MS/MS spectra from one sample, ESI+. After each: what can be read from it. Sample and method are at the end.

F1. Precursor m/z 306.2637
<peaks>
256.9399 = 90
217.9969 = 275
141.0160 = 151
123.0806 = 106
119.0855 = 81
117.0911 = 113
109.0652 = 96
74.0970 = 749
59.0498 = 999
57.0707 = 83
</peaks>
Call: Best ion formula, uncertain: C16H36NO4+. The call may need more than this one scan. Confidence 0.69. Retention time: 3.3 min.
Assigned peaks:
57.0707 C4H9+
59.0498 C3H7O+
74.0970 C4H12N+
109.0652 C7H9O+
117.0911 C6H13O2+
119.0855 C9H11+
123.0806 C8H11O+
Possible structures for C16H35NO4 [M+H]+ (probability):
2-[2-[2-(2-hydroxyethoxy)ethyl-octylamino]ethoxy]ethanol, CCCCCCCCN(CCOCCO)CCOCCO, p=41%
something else, p=59%

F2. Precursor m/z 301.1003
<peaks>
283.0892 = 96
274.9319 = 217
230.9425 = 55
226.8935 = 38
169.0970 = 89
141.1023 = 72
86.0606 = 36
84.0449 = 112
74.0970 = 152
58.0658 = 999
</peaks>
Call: Fragments with one fitting formula: 141.1023 C7H13N2O+, 84.0449 C4H6NO+, 74.0970 C4H12N+. No confident formula. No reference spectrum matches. Retention time: 3.3 min.

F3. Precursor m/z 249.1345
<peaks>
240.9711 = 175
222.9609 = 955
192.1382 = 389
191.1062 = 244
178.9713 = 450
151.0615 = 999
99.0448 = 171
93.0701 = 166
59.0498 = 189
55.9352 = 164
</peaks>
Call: Fragments with one fitting formula: 151.0615 C6H7N4O+, 93.0701 C7H9+. No confident formula. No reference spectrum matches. Retention time: 3.4 min.

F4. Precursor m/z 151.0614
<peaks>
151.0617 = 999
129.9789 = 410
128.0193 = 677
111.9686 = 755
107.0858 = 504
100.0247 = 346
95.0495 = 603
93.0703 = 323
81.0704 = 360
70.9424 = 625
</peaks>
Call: The ion is C6H7N4O+. A better scan would help confirm this. Some main peaks are unassigned, so the spectrum may be mixed. Retention time: 3.4 min.

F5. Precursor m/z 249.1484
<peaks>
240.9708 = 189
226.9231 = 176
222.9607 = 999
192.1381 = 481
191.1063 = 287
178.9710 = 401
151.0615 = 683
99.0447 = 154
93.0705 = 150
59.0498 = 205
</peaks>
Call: Ion C15H21O3+, likely [M+H]+ of C15H20O3; structure open. Some main peaks are unassigned, so the spectrum may be mixed. Retention time: 3.4 min.

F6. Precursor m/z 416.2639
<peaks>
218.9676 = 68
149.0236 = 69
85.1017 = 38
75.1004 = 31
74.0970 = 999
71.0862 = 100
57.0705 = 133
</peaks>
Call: Candidate ion formulas, none certain: C21H38NO7+ (65% of fragment height). If C21H38NO7+: fragments: 149.0236 C8H5O3+, 71.0862 C5H11+, 57.0705 C4H9+. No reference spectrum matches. Retention time: 3.4 min.

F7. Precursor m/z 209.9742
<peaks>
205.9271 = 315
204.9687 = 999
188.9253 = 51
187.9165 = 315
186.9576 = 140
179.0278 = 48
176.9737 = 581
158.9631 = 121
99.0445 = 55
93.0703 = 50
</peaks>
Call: No confident formula. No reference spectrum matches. Retention time: 3.4 min.

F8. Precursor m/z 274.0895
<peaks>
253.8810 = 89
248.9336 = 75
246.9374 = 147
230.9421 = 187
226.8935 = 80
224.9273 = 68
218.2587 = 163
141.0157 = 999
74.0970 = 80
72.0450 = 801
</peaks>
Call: Fragments with one fitting formula: 74.0970 C4H12N+, 72.0450 C3H6NO+. No confident formula. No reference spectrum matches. Retention time: 3.4 min.

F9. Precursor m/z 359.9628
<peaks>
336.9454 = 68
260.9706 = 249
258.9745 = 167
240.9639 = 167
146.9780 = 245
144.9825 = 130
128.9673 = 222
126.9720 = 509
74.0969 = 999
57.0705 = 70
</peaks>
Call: Likely inorganic or metal-containing ion. Confidence 0.80. Retention time: 3.4 min.

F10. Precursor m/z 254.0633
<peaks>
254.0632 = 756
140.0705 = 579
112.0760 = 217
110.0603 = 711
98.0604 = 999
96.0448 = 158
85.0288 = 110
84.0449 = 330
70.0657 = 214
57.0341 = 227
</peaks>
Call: Fragments with one fitting formula: 140.0705 C7H10NO2+, 112.0760 C6H10NO+, 110.0603 C6H8NO+, 98.0604 C5H8NO+, 96.0448 C5H6NO+, 85.0288 C4H5O2+, 84.0449 C4H6NO+, 70.0657 C4H8N+, 57.0341 C3H5O+. Candidate ion formulas, none certain: C9H13NNaO6+ (87% of fragment height). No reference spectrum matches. Retention time: 3.5 min.

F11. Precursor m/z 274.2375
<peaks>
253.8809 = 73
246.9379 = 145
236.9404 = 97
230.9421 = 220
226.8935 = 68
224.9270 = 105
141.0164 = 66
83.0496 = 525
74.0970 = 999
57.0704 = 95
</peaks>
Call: Ion C15H32NO3+, likely [M+H]+ of C15H31NO3; structure open. Confidence 0.81. Retention time: 3.5 min.
Assigned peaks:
57.0704 C4H9+
74.0970 C4H12N+
83.0496 C5H7O+

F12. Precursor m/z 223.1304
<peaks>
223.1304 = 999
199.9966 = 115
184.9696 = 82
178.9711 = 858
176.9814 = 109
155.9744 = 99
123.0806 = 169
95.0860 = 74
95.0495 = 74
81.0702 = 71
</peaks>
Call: Best ion formula, uncertain: C11H20NaO3+. The call may need more than this one scan. Retention time: 3.5 min.

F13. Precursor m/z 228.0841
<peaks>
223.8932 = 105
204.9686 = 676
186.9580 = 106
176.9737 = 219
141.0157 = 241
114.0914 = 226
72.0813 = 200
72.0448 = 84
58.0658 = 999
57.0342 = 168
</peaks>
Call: Fragments with one fitting formula: 114.0914 C6H12NO+, 72.0813 C4H10N+, 72.0448 C3H6NO+. No confident formula. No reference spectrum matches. Retention time: 3.5 min.

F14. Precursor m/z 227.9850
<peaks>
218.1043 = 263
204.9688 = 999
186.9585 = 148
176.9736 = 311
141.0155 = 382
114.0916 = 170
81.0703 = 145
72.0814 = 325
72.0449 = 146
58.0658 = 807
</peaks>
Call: No confident formula. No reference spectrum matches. Retention time: 3.5 min.

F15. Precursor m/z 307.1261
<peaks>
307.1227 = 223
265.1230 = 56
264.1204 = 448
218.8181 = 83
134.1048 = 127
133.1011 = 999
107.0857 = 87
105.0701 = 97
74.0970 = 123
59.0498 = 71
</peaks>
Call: Neutral losses: HNCO to 264.1204. Fragments with one fitting formula: 107.0857 C8H11+, 105.0701 C8H9+, 74.0970 C4H12N+. No confident formula. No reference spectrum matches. Retention time: 3.6 min.

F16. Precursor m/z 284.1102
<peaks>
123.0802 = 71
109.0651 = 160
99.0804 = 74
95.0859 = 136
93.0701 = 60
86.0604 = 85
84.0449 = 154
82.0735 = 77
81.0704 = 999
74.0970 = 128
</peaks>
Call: Candidate ion formulas, none certain: C17H18NOS+ (73% of fragment height); C11H19NNaO6+ (73% of fragment height). Top candidate: [M+H]+ of C17H17NOS. If C17H18NOS+: peaks explained: 123.0802 C8H11O+, 109.0651 C7H9O+, 99.0804 C6H11O+, 95.0859 C7H11+, 93.0701 C7H9+, 86.0604 C4H8NO+, 84.0449 C4H6NO+, 81.0704 C6H9+. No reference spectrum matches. Retention time: 3.6 min.

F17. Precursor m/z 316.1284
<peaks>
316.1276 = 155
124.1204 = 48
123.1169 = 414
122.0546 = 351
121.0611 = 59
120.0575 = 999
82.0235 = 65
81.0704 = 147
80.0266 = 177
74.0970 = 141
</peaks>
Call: Fragments with one fitting formula: 123.1169 C9H15+, 81.0704 C6H9+, 74.0970 C4H12N+. No confident formula. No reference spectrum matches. Retention time: 3.6 min.

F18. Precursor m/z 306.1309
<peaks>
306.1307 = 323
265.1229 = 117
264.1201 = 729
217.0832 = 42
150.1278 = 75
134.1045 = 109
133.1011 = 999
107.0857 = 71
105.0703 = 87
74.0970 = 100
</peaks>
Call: Fragments with one fitting formula: 150.1278 C10H16N+, 133.1011 C10H13+, 107.0857 C8H11+, 105.0703 C8H9+, 74.0970 C4H12N+. No confident formula. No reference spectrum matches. Retention time: 3.6 min.

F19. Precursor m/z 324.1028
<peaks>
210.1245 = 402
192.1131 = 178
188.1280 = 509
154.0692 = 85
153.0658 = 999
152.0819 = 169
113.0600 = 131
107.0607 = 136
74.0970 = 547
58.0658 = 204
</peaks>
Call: Fragments with one fitting formula: 152.0819 C7H10N3O+, 113.0600 C6H9O2+, 107.0607 C6H7N2+, 74.0970 C4H12N+. No confident formula. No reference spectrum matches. Retention time: 3.7 min.

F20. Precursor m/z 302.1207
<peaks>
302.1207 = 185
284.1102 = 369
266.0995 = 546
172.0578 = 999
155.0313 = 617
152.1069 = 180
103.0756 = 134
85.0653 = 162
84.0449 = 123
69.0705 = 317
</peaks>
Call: Neutral losses: H2O to 284.1102, 2 H2O to 266.0995. Fragments with one fitting formula: 103.0756 C5H11O2+, 85.0653 C5H9O+, 84.0449 C4H6NO+, 69.0705 C5H9+. No confident formula. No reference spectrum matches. Retention time: 3.7 min.

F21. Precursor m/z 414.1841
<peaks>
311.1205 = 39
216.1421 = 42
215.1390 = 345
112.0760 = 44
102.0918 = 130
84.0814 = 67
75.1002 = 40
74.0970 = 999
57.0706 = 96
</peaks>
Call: Fragments with one fitting formula: 102.0918 C5H12NO+, 84.0814 C5H10N+, 74.0970 C4H12N+. No confident formula. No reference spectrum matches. Retention time: 3.7 min.

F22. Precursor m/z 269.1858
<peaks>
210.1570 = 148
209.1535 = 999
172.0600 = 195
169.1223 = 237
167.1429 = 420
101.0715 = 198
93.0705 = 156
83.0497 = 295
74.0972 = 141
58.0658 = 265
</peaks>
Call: Fragments with one fitting formula: 101.0715 C4H9N2O+, 93.0705 C7H9+, 83.0497 C5H7O+. No confident formula. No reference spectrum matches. Retention time: 3.7 min.

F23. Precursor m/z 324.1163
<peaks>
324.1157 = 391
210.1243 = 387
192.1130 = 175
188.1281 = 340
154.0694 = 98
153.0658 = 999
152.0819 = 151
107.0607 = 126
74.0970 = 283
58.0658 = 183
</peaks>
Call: Fragments with one fitting formula: 152.0819 C7H10N3O+, 107.0607 C6H7N2+, 74.0970 C4H12N+. No confident formula. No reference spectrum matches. Retention time: 3.7 min.

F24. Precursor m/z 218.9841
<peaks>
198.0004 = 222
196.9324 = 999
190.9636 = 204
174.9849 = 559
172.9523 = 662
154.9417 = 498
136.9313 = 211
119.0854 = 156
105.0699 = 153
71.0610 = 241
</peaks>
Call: No confident formula. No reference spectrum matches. Retention time: 3.7 min.

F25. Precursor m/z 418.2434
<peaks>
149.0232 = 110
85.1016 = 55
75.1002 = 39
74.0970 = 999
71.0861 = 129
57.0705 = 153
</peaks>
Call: Best ion formula, uncertain: C20H36NO8+. This ion alone may not settle the call. Confidence 0.72. Retention time: 3.7 min.
Assigned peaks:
57.0705 C4H9+
71.0861 C5H11+
74.0970 C4H12N+
85.1016 C6H13+
149.0232 C8H5O3+

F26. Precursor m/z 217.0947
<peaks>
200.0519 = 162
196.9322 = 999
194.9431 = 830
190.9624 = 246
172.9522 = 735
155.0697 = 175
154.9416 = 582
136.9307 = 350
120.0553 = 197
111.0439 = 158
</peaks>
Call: Fragments with one fitting formula: 111.0439 C6H7O2+. No confident formula. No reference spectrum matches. Retention time: 3.7 min.

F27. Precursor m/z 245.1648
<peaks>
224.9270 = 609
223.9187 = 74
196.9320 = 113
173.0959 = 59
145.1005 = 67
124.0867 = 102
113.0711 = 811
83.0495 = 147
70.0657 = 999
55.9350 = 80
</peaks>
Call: Best ion formula, uncertain: C15H21N2O+. Confidence 0.58. Retention time: 3.7 min.
Assigned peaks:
70.0657 C4H8N+
83.0495 C5H7O+
113.0711 C5H9N2O+
173.0959 C12H13O+ loss of C3H8N2

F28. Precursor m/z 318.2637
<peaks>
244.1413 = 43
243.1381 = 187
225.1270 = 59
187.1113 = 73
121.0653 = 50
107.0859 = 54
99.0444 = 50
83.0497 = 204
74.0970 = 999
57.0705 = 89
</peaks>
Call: Best ion formula, uncertain: C17H36NO4+. This ion alone may not settle the call. Confidence 0.75. Retention time: 3.8 min.
Assigned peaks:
57.0705 C4H9+
74.0970 C4H12N+
83.0497 C5H7O+
99.0444 C5H7O2+
107.0859 C8H11+
121.0653 C8H9O+

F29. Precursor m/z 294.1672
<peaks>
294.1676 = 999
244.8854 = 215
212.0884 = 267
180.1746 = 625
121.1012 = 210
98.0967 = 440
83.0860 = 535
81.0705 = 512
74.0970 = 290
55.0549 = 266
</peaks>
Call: Fragments with one fitting formula: 121.1012 C9H13+, 98.0967 C6H12N+, 83.0860 C6H11+, 81.0705 C6H9+, 74.0970 C4H12N+. No confident formula. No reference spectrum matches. Retention time: 3.8 min.

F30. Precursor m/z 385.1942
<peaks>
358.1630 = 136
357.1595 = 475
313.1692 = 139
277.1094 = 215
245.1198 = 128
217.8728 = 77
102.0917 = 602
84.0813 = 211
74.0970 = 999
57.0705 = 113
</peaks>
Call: Fragments with one fitting formula: 102.0917 C5H12NO+, 84.0813 C5H10N+, 74.0970 C4H12N+, 57.0705 C4H9+. No confident formula. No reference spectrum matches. Retention time: 3.8 min.

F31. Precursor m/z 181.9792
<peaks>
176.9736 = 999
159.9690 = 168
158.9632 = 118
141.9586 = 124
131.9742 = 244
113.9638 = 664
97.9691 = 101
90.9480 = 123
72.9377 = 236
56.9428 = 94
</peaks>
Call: Likely inorganic or metal-containing ion. Confidence 0.80. Retention time: 3.8 min.

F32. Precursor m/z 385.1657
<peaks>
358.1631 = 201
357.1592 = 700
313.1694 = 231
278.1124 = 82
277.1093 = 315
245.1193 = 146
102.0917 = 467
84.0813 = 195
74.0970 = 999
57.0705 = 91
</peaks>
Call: Fragments with one fitting formula: 102.0917 C5H12NO+, 84.0813 C5H10N+, 74.0970 C4H12N+. No confident formula. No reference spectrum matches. Retention time: 3.8 min.

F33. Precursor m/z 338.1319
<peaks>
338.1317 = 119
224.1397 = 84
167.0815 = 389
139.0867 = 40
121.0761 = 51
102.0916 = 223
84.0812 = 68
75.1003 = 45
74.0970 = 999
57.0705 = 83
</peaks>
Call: Fragments with one fitting formula: 121.0761 C7H9N2+, 102.0916 C5H12NO+, 84.0812 C5H10N+, 74.0970 C4H12N+, 57.0705 C4H9+. No confident formula. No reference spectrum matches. Retention time: 3.8 min.

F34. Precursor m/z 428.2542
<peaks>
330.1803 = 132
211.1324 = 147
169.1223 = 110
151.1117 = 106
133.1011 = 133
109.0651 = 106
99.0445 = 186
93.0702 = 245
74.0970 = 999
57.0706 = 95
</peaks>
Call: Candidate ion formulas, none certain: C24H34N3O4+ (66% of fragment height). Top candidate: [M+H]+ of C24H33N3O4. If C24H34N3O4+: peaks explained: 169.1223 C10H17O2+, 151.1117 C10H15O+, 133.1011 C10H13+, 109.0651 C7H9O+, 99.0445 C5H7O2+, 93.0702 C7H9+, 74.0970 C4H12N+, 57.0706 C4H9+. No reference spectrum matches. Retention time: 3.8 min.

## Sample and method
Source given for the study: environmental samples
Acquired on: Q Exactive HF
Preparation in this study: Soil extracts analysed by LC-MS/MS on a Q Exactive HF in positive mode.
Run details: setting: forest; material: forest soil; method: positive mode LC-MS/MS, Q Exactive HF
Title: Tuebingen Forest Soil Meta-Metabolome
